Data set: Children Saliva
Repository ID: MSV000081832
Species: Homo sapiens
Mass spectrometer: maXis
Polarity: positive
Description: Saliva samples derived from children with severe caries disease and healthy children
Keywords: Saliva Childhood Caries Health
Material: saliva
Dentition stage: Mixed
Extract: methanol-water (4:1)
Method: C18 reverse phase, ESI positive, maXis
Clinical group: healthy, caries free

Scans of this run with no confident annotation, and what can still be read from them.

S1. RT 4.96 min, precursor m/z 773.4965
398.243  1.00
399.241  0.27
773.502  0.18 "C42H66N6NaO6+ (precursor)"
601.341  0.13 "C35H48NNaO6+•"
213.990  0.12
398.339  0.10
209.120  0.09
725.667  0.09
285.037  0.08
468.038  0.08
682.942  0.08
369.183  0.08
177.093  0.07
322.953  0.07
541.952  0.07
323.185  0.07
443.860  0.06
477.148  0.06 "C21H22N6NaO6+"
736.878  0.06
552.707  0.06
378.266  0.06
513.116  0.05
220.055  0.05
710.157  0.05
649.179  0.05
737.817  0.05
460.815  0.05
657.818  0.05
Assignment: Ion formula probably C42H66N6NaO6+. Another ion of the same compound would help confirm this.

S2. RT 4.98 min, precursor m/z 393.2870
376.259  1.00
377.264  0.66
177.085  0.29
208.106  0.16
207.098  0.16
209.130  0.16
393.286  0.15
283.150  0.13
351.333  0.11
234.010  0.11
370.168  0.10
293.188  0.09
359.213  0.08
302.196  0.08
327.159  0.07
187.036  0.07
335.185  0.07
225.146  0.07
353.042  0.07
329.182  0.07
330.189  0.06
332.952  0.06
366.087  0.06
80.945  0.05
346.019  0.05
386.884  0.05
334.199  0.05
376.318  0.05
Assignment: Ion formula C21H37N4O3+; adduct and structure open. A better scan would help confirm this.

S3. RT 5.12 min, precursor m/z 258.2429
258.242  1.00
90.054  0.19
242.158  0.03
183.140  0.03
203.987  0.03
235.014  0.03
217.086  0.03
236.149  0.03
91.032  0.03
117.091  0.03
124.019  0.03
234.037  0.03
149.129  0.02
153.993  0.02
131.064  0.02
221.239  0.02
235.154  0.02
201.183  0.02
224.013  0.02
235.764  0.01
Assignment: Ion formula probably C15H32NO2+.
